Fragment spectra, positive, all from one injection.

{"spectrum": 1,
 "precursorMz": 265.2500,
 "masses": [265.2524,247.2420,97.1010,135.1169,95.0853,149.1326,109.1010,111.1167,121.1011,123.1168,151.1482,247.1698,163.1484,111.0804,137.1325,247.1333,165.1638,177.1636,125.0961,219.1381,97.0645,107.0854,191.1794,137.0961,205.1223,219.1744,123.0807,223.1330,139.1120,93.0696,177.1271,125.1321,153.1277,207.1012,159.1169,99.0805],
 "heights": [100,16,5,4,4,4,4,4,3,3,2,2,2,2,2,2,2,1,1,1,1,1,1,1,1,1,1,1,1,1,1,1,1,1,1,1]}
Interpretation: No formula scored well. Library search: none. RT 587 s.

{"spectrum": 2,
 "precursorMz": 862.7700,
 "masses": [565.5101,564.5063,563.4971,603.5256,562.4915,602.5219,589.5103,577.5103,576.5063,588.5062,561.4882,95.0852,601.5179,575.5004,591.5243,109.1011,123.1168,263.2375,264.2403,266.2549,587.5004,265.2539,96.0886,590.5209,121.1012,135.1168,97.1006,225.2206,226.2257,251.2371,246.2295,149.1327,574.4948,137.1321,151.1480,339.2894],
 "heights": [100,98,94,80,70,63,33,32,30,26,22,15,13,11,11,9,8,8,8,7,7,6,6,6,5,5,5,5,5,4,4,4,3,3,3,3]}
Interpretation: Fragments with one fitting formula: 135.1168 C10H15+, 123.1168 C9H15+, 121.1012 C9H13+, 109.1011 C8H13+, 95.0852 C7H11+. No formula scored well. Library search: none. RT 1653 s.

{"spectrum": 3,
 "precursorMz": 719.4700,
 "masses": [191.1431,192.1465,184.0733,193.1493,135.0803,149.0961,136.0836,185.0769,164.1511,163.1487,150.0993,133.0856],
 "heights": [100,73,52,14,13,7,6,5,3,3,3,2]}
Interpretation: Fragments with one fitting formula: 149.0961 C10H13O+, 135.0803 C9H11O+. No formula scored well. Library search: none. RT 653 s.

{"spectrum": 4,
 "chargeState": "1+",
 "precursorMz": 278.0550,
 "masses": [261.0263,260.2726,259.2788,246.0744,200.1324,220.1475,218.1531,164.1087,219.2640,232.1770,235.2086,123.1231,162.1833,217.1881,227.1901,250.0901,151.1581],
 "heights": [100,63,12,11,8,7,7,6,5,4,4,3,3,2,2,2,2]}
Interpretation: Tentative composition C6H18NO7P2+. RT 148 s.

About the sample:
Sample origin: Homo sapiens
MS platform: LTQ Velos ETD
Study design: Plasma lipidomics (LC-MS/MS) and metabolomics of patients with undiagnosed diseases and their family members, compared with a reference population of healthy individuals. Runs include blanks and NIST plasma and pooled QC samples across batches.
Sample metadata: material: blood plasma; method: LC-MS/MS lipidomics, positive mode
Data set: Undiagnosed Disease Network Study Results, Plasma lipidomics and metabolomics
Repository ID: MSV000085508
